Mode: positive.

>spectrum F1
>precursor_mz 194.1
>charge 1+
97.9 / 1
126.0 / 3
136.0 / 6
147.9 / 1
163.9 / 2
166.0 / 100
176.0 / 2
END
Ion formula probably C10H12NO3+. The call may need more than this one scan. Retention 937 s. Energy setting: 35.

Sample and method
Source given for the study: Solanum lycopersicum
Instrument: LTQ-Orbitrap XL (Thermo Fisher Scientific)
Sample: organism: Solanum lycopersicum; isolate: KTP001; dev stage: stage 2 fruit; tissue: fruit
Data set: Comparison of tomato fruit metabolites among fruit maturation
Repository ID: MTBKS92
